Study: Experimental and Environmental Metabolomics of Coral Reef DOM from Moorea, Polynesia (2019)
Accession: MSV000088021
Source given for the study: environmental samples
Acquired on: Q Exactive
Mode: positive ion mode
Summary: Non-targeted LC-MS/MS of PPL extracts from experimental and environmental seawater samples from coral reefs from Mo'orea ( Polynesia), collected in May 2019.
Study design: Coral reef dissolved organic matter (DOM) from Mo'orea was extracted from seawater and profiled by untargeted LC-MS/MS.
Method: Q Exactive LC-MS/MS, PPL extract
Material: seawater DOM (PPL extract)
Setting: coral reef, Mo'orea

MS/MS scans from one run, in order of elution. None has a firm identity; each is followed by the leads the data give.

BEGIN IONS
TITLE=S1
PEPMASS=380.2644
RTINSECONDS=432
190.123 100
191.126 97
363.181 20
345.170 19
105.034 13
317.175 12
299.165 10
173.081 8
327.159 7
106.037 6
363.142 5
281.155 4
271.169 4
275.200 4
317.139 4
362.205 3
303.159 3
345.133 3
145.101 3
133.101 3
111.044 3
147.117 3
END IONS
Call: Ion formula C18H38NO7+; adduct and structure open. A better scan would help confirm this.

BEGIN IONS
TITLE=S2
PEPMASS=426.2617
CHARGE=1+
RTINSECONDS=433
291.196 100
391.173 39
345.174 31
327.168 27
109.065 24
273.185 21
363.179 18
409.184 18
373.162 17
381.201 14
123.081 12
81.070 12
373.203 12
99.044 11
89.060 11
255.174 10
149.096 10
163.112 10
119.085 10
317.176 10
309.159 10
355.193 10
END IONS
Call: Fragments with one fitting formula: 163.112 C11H15O+, 123.081 C8H11O+, 119.085 C9H11+, 109.065 C7H9O+, 99.044 C5H7O2+, 89.060 C4H9O2+, 81.070 C6H9+.

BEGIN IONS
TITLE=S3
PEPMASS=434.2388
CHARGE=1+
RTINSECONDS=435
145.050 100 C6H9O4+
199.097 31 C10H15O4+
217.107 23 C10H17O5+
111.044 15 C6H7O2+
345.155 13 C16H25O8+ (C4H11NO lost)
309.133 12
129.055 10
101.060 10 C5H9O2+
85.029 7 C4H5O2+
327.143 7
147.065 7 C6H11O4+
127.039 6 C6H7O3+
99.044 6 C5H7O2+
201.112 3
89.060 2
83.049 2
109.028 1
133.086 1
146.024 1
183.102 1
END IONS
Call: C20H36NO9+; most likely C20H32O9 as [M+NH4]+. No structure assigned.

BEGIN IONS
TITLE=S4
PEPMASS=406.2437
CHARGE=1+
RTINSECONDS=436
147.065 100 C6H11O4+
368.213 95
129.055 93
111.044 56 C6H7O2+
101.060 34 C5H9O2+
99.044 28 C5H7O2+
291.198 19
171.102 15 C9H15O3+
201.112 14 C10H17O4+
282.140 14
389.201 12
371.184 11
215.128 10 C11H19O4+
109.065 10 C7H9O+
123.080 8 C8H11O+
83.049 8 C5H7O+
292.115 7
389.158 7
95.049 6 C6H7O+
281.137 6
353.175 5
81.070 5 C6H9+
END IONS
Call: Best ion formula, uncertain: C19H36NO8+.

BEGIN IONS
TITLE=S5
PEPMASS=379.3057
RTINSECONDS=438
216.131 100
129.055 95
147.065 85 C6H11O4+
111.044 82 C6H7O2+
145.122 67 C8H17O2+
215.127 66
130.058 53
148.069 49
101.060 41 C5H9O2+
112.047 38
143.070 19 C7H11O3+
161.081 19 C7H13O4+
83.049 15 C5H7O+
102.063 12
162.085 12
361.161 11
361.203 11
144.074 11
344.187 11
133.101 11 C10H13+
315.160 11
119.086 11 C9H11+
END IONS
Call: Best ion formula, uncertain: C20H43O6+. The call may need more than this one scan.

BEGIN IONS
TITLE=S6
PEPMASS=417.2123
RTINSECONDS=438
145.050 100 C6H9O4+
199.097 26 C10H15O4+
217.107 16 C10H17O5+
111.044 13 C6H7O2+
101.060 10 C5H9O2+
85.029 10 C4H5O2+
129.055 8
309.133 7
127.039 7 C6H7O3+
291.196 6 C18H27O3+
147.065 5 C6H11O4+
99.044 4
327.144 4
123.081 3
81.070 3
273.185 3
345.154 3
83.049 2
201.112 2
146.024 2
109.065 2
327.174 2
END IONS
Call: Best ion formula, uncertain: C20H33O9+.

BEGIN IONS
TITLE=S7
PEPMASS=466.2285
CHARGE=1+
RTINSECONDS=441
155.070 100 C8H11O3+
87.044 66 C4H7O2+
259.118 39 C12H19O6+
173.081 34 C8H13O4+
145.050 25 C6H9O4+ from *CC(=O)OC(C)CC(=O)O
277.129 20 C12H21O7+
191.091 20 C8H15O5+
101.060 19 C5H9O2+
129.055 17
111.044 17 C6H7O2+
147.065 17 C6H11O4+ from *CC(=O)OC(C)CC(=O)O
345.155 16 C16H25O8+
105.055 14 C4H9O3+
99.044 13 C5H7O2+
241.107 10 C12H17O5+
217.107 9 C10H17O5+ from *C(C)OC(=O)CC(C)OC(=O)CC(C)O
201.112 8 C10H17O4+
363.166 7 C16H27O9+
159.066 6 C7H11O4+
199.096 5 C10H15O4+
327.144 5
359.171 4 C17H27O8+
END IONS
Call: [M+NH4]+ of C20H32O11, probably CC(O)CC(=O)OC(C)CC(=O)OC(C)CC(=O)OC(C)CC(=O)OC(C)CC(=O)O. Class: Carboxylic acids and derivatives.
Structure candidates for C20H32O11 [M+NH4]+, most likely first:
71% CC(O)CC(=O)OC(C)CC(=O)OC(C)CC(=O)OC(C)CC(=O)OC(C)CC(=O)O
29% none of these

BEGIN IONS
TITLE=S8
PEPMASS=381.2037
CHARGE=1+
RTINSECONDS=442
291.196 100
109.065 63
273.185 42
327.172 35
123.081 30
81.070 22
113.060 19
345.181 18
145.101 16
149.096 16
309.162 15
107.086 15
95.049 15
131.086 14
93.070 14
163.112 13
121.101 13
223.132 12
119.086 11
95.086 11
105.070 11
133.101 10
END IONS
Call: Precursor loses 3 H2O to 327.172. Fragments with one fitting formula: 163.112 C11H15O+, 149.096 C10H13O+, 145.101 C11H13+, 133.101 C10H13+, 131.086 C10H11+, 123.081 C8H11O+, 121.101 C9H13+, 119.086 C9H11+, 113.060 C6H9O2+, 109.065 C7H9O+, 107.086 C8H11+, 105.070 C8H9+, 95.086 C7H11+, 95.049 C6H7O+, 93.070 C7H9+, 81.070 C6H9+. Ranked ion formulas (unconfirmed): C22H30NaO4+ 0.10.

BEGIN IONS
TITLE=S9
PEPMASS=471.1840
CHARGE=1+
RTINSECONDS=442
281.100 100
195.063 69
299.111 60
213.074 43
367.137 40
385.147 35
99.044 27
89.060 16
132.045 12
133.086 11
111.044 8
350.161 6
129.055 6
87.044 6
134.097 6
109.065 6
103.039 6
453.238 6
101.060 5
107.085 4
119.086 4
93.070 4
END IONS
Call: Fragments with one fitting formula: 134.097 C9H12N+, 133.086 C6H13O3+, 111.044 C6H7O2+, 109.065 C7H9O+, 103.039 C4H7O3+, 101.060 C5H9O2+, 99.044 C5H7O2+, 89.060 C4H9O2+, 87.044 C4H7O2+. Ranked ion formulas (unconfirmed): C20H32NaO11+ 0.40.

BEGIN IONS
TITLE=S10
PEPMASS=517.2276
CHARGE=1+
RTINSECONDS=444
173.081 100 C8H13O4+
155.070 51 C8H11O3+
111.044 18 C6H7O2+
83.049 8 C5H7O+
129.055 7
517.232 7 C24H37O12+ (precursor)
101.060 5 C5H9O2+
217.107 4 C10H17O5+
345.154 4
127.075 4
89.060 2
389.181 2
99.044 2
83.086 2
85.065 1
113.060 1
81.070 1
END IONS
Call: C24H37O12+; most likely C24H36O12 as [M+H]+. No structure assigned. Class: Carboxylic acids and derivatives.
Structure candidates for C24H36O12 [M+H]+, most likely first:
20% O=C1CCCCC(=O)OCCOC(=O)CCCCC(=O)OCCOC(=O)CCCCC(=O)OCCO1 (in silico)
80% none of these

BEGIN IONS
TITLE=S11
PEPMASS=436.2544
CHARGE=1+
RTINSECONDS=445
111.044 100 C6H7O2+
201.112 84 C10H17O4+
129.054 81
101.059 44 C5H9O2+
147.065 40 C6H11O4+
183.101 17 C10H15O3+
83.049 9 C5H7O+
329.159 5
401.216 3
311.148 2
255.158 1
347.169 1
END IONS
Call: Tentatively (AA-BD)2 linear, O=C(O)CCCCC(=O)OCCCCOC(=O)CCCCC(=O)OCCCCO (C20H34O9, [M+NH4]+). Class: Hydroxy acids and derivatives.
Structure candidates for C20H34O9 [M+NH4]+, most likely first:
63% (AA-BD)2 linear, O=C(O)CCCCC(=O)OCCCCOC(=O)CCCCC(=O)OCCCCO
37% none of these

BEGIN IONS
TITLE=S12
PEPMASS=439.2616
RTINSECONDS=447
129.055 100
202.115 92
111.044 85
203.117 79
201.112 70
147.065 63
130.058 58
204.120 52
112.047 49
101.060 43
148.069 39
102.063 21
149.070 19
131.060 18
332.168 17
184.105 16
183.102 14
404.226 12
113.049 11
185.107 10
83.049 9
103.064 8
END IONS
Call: Precursor loses H2O + NH3 to 404.226. Fragments with one fitting formula: 147.065 C6H11O4+, 111.044 C6H7O2+, 101.060 C5H9O2+, 83.049 C5H7O+.

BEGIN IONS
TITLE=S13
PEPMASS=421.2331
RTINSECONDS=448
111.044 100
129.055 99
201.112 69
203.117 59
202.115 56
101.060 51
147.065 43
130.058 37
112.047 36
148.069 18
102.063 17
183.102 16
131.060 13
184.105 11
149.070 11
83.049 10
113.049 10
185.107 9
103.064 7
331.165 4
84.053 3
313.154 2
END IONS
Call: Fragments with one fitting formula: 147.065 C6H11O4+, 111.044 C6H7O2+, 101.060 C5H9O2+, 83.049 C5H7O+. Ranked ion formulas (unconfirmed): C18H39NaO7P+ 0.42.

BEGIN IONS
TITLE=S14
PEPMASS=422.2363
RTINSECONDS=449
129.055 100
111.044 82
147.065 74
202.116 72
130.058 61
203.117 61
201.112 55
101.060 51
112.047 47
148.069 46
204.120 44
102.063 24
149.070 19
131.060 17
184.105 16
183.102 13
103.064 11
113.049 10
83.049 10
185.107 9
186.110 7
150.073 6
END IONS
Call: Fragments with one fitting formula: 147.065 C6H11O4+, 111.044 C6H7O2+, 101.060 C5H9O2+, 83.049 C5H7O+.

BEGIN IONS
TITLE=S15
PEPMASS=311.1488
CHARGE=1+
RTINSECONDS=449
111.044 100 C6H7O2+
129.055 54
201.112 30 C10H17O4+
101.060 25 C5H9O2+
147.065 21 C6H11O4+
183.102 19 C10H15O3+
175.075 10 C11H11O2+
83.049 10 C5H7O+
221.081 8 C12H13O4+ (C4H10O2 lost)
147.080 4 C10H11O+
149.096 4
193.086 3
165.091 2
119.086 1
203.071 1
END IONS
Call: C16H23O6+; most likely C16H22O6 as [M+H]+. No structure assigned. A better scan would help confirm this.
